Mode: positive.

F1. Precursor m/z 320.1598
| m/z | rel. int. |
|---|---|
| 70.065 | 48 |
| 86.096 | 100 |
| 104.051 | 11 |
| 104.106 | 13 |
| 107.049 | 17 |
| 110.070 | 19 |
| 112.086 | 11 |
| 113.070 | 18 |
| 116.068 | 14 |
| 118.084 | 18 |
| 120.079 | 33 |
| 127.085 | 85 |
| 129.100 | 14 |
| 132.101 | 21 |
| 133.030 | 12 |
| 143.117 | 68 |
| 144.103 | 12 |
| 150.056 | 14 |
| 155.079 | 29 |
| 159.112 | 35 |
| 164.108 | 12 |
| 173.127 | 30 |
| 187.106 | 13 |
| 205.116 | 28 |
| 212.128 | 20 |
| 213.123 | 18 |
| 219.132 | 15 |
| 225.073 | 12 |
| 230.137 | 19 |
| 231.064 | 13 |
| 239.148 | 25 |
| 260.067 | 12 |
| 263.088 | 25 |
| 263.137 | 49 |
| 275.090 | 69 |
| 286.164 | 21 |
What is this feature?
By mass alone: 113.070 C5H9N2O+, 104.106 C5H14NO+, 86.096 C5H12N+, 70.065 C4H8N+. Often a marker: 86.096 (leucine or isoleucine immonium), 70.065 (proline immonium); isomers are possible. Elutes at 1.8 min.

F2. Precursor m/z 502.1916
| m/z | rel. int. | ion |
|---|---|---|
| 121.027 | 7 | C7H5O2+ |
| 136.060 | 2 |  |
| 148.060 | 36 |  |
| 149.062 | 3 |  |
| 202.107 | 8 |  |
| 203.111 | 1 |  |
| 220.118 | 24 |  |
| 221.120 | 3 |  |
| 382.171 | 7 |  |
| 383.173 | 1 |  |
| 502.191 | 100 | C23H28N5O8+ (precursor) |
What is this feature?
Ion formula probably C23H28N5O8+. Elutes at 1.6 min.

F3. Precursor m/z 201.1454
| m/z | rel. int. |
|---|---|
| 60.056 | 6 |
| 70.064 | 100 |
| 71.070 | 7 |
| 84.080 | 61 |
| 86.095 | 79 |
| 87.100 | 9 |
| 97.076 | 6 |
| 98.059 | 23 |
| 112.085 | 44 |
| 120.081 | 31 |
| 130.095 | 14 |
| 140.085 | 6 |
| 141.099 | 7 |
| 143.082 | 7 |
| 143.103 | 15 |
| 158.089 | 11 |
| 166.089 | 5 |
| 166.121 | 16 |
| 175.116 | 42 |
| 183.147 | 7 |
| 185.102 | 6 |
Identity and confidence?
No confident match or formula. Elutes at 1.8 min.

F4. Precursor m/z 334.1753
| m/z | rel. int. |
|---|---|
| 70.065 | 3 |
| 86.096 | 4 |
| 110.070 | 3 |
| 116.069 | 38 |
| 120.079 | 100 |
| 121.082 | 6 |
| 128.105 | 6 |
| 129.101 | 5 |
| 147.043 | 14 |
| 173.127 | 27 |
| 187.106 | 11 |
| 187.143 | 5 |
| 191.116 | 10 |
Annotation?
Tentative formulas, best first: C17H24N3O4+ (87% of fragment height). Top candidate: [M+H]+ of C17H23N3O4. Under C17H24N3O4+: fragments: 191.116 C11H15N2O+, 187.143 C9H19N2O2+, 187.106 C8H15N2O3+, 173.127 C8H17N2O2+, 147.043 C9H7O2+, 129.101 C6H13N2O+, 128.105 C7H14NO+, 120.079 C8H10N+, 116.069 C5H10NO2+. Elutes at 1.6 min.

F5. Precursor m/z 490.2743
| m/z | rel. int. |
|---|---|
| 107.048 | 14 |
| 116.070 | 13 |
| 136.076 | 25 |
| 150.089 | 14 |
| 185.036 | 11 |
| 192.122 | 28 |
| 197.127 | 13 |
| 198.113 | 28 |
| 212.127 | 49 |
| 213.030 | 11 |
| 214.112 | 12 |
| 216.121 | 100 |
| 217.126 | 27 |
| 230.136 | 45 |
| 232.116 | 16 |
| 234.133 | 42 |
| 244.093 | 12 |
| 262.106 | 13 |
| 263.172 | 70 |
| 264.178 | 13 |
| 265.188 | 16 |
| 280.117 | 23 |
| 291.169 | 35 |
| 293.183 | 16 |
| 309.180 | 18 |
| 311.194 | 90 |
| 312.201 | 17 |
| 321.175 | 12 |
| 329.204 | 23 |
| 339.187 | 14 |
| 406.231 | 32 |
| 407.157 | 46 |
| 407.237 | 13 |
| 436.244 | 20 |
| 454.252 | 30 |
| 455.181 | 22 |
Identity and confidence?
Precursor loses 2 H2O to 454.252, 3 H2O to 436.244. By mass alone: 136.076 C8H10NO+, 116.070 C5H10NO2+. Often a marker: 136.076 (tyrosine immonium); isomers are possible. Elutes at 2.0 min.

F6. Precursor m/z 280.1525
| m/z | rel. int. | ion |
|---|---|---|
| 117.032 | 5 | C8H5O+ (loss of C7H17NO3) |
| 145.027 | 36 | C9H5O2+ (loss of C6H17NO2) |
| 149.058 | 5 | C9H9O2+ (loss of C6H13NO2) |
| 177.053 | 51 | C10H9O3+ (loss of C5H13NO) |
| 178.057 | 5 |  |
| 206.056 | 9 |  |
| 221.079 | 100 | C12H13O4+ (loss of C3H9N) |
| 222.082 | 10 |  |
Annotation?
Tentatively Feruloylcholine, COc1cc(C=CC(=O)OCC[N+](C)(C)C)ccc1O or a related isomer (C15H22NO4, [M]+). Class: Cinnamic acids and derivatives. Elutes at 1.7 min.
Chance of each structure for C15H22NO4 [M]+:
0.45 Feruloylcholine, COc1cc(C=CC(=O)OCC[N+](C)(C)C)ccc1O
0.05 COc1ccc(C=CC(=O)OCC[N+](C)(C)C)cc1O
0.50 none of these

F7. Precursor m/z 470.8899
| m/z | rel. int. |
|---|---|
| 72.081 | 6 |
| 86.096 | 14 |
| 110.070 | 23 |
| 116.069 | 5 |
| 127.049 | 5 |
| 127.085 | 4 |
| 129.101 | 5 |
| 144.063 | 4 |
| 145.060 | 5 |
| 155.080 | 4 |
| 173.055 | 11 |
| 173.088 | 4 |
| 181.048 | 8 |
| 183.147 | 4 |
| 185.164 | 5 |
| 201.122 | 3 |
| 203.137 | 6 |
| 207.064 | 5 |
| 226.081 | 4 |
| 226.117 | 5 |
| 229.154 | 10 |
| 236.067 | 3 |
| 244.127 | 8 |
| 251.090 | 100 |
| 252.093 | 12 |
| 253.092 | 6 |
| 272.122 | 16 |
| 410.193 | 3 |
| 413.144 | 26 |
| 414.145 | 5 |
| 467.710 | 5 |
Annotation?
By mass alone: 116.069 C5H10NO2+, 86.096 C5H12N+, 72.081 C4H10N+. Elutes at 1.6 min.

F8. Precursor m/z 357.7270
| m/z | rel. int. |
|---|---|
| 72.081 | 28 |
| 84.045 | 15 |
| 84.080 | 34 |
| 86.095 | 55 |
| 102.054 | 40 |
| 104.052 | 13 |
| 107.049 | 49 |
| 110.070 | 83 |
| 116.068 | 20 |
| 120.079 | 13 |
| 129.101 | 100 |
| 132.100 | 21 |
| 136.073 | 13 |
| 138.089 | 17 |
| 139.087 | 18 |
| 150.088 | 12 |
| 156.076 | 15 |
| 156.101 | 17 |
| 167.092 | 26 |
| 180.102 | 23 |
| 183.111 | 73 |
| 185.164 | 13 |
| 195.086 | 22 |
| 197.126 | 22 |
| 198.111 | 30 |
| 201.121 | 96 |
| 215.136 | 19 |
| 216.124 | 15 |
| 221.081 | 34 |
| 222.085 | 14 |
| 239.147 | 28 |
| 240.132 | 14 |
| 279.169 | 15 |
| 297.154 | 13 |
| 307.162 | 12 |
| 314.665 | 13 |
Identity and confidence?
By mass alone: 102.054 C4H8NO2+, 86.095 C5H12N+, 84.080 C5H10N+, 84.045 C4H6NO+, 72.081 C4H10N+. Often a marker: 86.095 (leucine or isoleucine immonium), 84.080 (lysine or pipecolate immonium), 84.045 (glutamate or glutamine fragment); isomers are possible. Elutes at 1.6 min.

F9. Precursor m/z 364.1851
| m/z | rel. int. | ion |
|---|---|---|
| 70.065 | 41 | C4H8N+ |
| 74.060 | 6 | C3H8NO+ |
| 86.096 | 4 | C5H12N+ |
| 120.079 | 30 | C8H10N+ |
| 126.090 | 7 | C7H12NO+ |
| 153.101 | 6 | C8H13N2O+ |
| 157.132 | 5 | C8H17N2O+ |
| 166.085 | 65 | C9H12NO2+ (loss of C9H14N2O3) |
| 167.088 | 6 |  |
| 171.111 | 100 | C8H15N2O2+ (loss of C10H11NO3) |
| 172.115 | 7 |  |
| 181.095 | 7 | C9H13N2O2+ (loss of C9H13NO3) |
| 199.106 | 24 | C9H15N2O3+ (loss of C9H11NO2) |
| 203.117 | 5 | C12H15N2O+ (loss of C6H11NO4) |
| 221.127 | 12 | C12H17N2O2+ (loss of C6H9NO3) |
| 231.112 | 4 | C13H15N2O2+ (loss of C5H11NO3) |
| 249.122 | 11 | C13H17N2O3+ (loss of C5H9NO2) |
| 267.132 | 55 | C13H19N2O4+ (loss of C5H7NO) |
| 268.136 | 6 |  |
| 277.116 | 3 |  |
| 364.184 | 8 | C18H26N3O5+ (precursor) |
What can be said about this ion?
Tentatively Pro-Thr-Phe, CC(O)C(NC(=O)C1CCCN1)C(=O)NC(Cc1ccccc1)C(=O)O or a related isomer (C18H25N3O5, [M+H]+). Elutes at 1.7 min.
Chance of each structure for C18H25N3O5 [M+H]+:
0.36 Pro-Thr-Phe, CC(O)C(NC(=O)C1CCCN1)C(=O)NC(Cc1ccccc1)C(=O)O
0.64 none of these

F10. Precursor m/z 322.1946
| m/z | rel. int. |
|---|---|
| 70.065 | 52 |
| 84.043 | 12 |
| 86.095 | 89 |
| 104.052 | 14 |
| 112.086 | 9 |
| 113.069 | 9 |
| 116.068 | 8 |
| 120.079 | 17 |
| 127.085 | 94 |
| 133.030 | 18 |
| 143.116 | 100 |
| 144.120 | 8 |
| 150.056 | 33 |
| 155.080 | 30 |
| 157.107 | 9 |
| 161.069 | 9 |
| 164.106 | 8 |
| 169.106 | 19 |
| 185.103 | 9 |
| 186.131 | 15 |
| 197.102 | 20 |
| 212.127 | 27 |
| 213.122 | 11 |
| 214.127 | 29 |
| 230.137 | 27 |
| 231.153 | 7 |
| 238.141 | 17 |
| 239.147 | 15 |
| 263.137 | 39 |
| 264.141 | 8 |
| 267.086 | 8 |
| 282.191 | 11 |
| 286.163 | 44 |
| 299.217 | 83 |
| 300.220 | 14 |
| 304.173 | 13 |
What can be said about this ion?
By mass alone: 86.095 C5H12N+, 84.043 C4H6NO+, 70.065 C4H8N+. Often a marker: 86.095 (leucine or isoleucine immonium), 70.065 (proline immonium); isomers are possible. Elutes at 1.8 min.

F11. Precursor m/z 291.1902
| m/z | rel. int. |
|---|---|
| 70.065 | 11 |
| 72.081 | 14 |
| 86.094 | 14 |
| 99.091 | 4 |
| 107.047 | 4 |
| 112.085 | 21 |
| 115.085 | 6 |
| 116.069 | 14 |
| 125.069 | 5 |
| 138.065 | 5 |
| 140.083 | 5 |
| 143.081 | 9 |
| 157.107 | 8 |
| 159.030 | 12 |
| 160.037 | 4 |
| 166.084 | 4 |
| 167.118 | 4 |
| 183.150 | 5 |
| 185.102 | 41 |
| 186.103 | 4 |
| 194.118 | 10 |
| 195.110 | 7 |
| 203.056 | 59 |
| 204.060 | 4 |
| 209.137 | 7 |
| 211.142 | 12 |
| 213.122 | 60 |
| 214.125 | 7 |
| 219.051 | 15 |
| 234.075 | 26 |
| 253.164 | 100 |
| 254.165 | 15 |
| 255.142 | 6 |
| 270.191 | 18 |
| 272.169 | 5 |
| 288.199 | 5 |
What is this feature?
By mass alone: 116.069 C5H10NO2+, 115.085 C5H11N2O+, 72.081 C4H10N+, 70.065 C4H8N+. Elutes at 1.8 min.

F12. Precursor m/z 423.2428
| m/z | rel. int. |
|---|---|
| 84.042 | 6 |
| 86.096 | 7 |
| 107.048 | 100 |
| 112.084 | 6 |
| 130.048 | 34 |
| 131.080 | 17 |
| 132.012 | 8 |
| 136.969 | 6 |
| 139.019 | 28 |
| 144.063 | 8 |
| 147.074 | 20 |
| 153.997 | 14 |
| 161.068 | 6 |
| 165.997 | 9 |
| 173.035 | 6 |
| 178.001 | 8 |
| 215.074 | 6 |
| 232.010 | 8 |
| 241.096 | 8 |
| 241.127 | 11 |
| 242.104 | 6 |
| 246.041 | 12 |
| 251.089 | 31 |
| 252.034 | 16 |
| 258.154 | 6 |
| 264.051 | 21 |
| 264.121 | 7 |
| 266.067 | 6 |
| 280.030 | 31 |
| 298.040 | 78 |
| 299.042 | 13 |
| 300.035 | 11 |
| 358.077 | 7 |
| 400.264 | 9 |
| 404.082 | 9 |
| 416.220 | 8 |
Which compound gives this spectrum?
By mass alone: 147.074 C5H11N2O3+, 131.080 C5H11N2O2+, 86.096 C5H12N+. Elutes at 1.9 min.

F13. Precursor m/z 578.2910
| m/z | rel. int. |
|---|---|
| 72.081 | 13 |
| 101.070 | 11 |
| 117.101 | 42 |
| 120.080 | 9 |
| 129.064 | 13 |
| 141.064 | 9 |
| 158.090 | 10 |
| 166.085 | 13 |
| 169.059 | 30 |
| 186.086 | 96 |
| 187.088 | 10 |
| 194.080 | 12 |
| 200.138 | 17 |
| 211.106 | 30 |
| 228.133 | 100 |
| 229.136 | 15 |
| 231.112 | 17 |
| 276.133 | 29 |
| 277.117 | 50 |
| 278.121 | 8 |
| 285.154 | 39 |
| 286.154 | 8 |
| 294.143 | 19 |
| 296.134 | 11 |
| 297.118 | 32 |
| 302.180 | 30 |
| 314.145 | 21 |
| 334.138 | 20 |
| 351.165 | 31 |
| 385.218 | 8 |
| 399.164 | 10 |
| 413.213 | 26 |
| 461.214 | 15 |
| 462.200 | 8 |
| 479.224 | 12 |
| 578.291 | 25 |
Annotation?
By mass alone: 120.080 C8H10N+, 117.101 C5H13N2O+, 101.070 C4H9N2O+, 72.081 C4H10N+. Elutes at 1.6 min.

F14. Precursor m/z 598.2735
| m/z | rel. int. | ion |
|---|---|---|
| 172.143 | 5 | C8H18N3O+ |
| 265.084 | 21 | C17H13O3+ |
| 266.087 | 4 |  |
| 290.079 | 2 |  |
| 291.064 | 6 | C18H11O4+ |
| 293.079 | 3 | C18H13O4+ |
| 347.138 | 3 | C21H19N2O3+ |
| 348.121 | 23 | C21H18NO4+ |
| 349.125 | 6 |  |
| 362.137 | 2 |  |
| 365.148 | 3 | C21H21N2O4+ |
| 418.210 | 4 | C25H28N3O3+ (loss of C6H12O6) |
| 419.195 | 15 |  |
| 420.198 | 4 |  |
| 436.221 | 59 | C25H30N3O4+ (loss of C6H10O5) |
| 437.224 | 18 |  |
| 438.228 | 2 |  |
| 580.263 | 2 |  |
| 581.247 | 15 | C31H37N2O9+ (loss of NH3) |
| 582.250 | 6 |  |
| 598.273 | 100 | C31H40N3O9+ (precursor) |
Which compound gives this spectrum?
Tentatively O=C1C=Cc2ccc(OC3OC(CO)C(O)C(O)C3O)c(c2)Oc2ccc(cc2)C=CC(=O)NCCCNCCCCN1 or a related isomer (C31H39N3O9, [M+H]+). Elutes at 1.8 min.
Chance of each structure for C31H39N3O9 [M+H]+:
0.28 O=C1C=Cc2ccc(OC3OC(CO)C(O)C(O)C3O)c(c2)Oc2ccc(cc2)C=CC(=O)NCCCNCCCCN1
0.06 O=C1C=Cc2ccc(cc2)Oc2cc(ccc2OC2OC(CO)C(O)C(O)C2O)C=CC(=O)NCCCNCCCCN1 (in silico)
0.66 none of these

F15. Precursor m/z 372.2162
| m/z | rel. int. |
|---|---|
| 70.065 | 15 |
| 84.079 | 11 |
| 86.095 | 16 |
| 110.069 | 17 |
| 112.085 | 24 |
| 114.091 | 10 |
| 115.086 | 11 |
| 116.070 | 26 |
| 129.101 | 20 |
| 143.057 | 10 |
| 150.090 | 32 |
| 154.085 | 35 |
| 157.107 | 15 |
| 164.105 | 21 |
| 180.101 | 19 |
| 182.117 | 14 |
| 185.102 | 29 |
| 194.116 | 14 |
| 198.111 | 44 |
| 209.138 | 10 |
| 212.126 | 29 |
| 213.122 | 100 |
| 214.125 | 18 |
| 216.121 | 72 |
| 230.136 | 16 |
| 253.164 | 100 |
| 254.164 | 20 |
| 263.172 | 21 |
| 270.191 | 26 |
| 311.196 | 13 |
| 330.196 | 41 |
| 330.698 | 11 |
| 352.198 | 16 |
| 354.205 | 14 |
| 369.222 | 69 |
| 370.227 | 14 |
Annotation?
Precursor loses H2O to 354.205. By mass alone: 116.070 C5H10NO2+, 115.086 C5H11N2O+, 86.095 C5H12N+, 84.079 C5H10N+, 70.065 C4H8N+. Often a marker: 86.095 (leucine or isoleucine immonium), 70.065 (proline immonium); isomers are possible. Elutes at 1.9 min.

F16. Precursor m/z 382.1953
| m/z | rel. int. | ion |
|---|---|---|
| 86.096 | 54 | C5H12N+ |
| 107.048 | 10 | C7H7O+ |
| 110.069 | 21 |  |
| 112.076 | 10 | C6H10NO+ |
| 116.070 | 11 | C5H10NO2+ |
| 119.047 | 5 | C8H7O+ |
| 123.042 | 8 | C7H7O2+ |
| 136.074 | 56 | C8H10NO+ |
| 140.069 | 16 | C7H10NO2+ |
| 147.044 | 4 | C9H7O2+ |
| 156.077 | 4 |  |
| 157.107 | 4 |  |
| 165.053 | 46 | C9H9O3+ |
| 166.059 | 12 |  |
| 173.091 | 11 | C7H13N2O3+ |
| 173.127 | 27 | C8H17N2O2+ |
| 178.085 | 5 | C10H12NO2+ |
| 182.080 | 100 | C9H12NO3+ |
| 183.083 | 11 |  |
| 183.150 | 6 |  |
| 201.122 | 11 | C9H17N2O3+ (loss of C9H11NO3) |
| 211.106 | 7 | C10H15N2O3+ (loss of C8H13NO3) |
| 223.106 | 29 | C11H15N2O3+ (loss of C7H13NO3) |
| 223.152 | 5 | C10H23O5+ (loss of C8H5N3O) |
| 224.106 | 4 | C15H14NO+ (loss of C3H14N2O5) |
| 225.171 | 4 |  |
| 242.196 | 4 |  |
| 251.100 | 7 | C12H15N2O4+ (loss of C6H13NO2) |
| 251.149 | 5 |  |
| 269.112 | 51 | C12H17N2O5+ (loss of C6H11NO) |
| 269.158 | 6 |  |
| 270.115 | 6 |  |
| 270.191 | 4 |  |
| 348.186 | 4 |  |
| 366.194 | 7 |  |
| 379.256 | 4 |  |
What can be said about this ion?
C18H28N3O6+; most likely C18H27N3O6 as [M+H]+. No structure assigned. Elutes at 1.8 min.
Chance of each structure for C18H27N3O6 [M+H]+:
0.14 Leu-Ser-Tyr, CC(C)CC(N)C(=O)NC(CO)C(=O)NC(Cc1ccc(O)cc1)C(=O)O
0.08 Ile-Ser-Tyr, CCC(C)C(N)C(=O)NC(CO)C(=O)NC(Cc1ccc(O)cc1)C(=O)O
0.78 none of these

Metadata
Source given for the study: food metagenome
Instrument: maXis
Study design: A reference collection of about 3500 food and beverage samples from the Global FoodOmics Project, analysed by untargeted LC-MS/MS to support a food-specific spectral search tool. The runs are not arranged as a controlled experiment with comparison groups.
Sample metadata: material: food and beverage; method: C18 RP-UHPLC, Bruker maXis Impact Q-TOF, positive mode LC-MS/MS; extract: ethanol
Project: Global Foodomics dataset 3500
Keywords: food
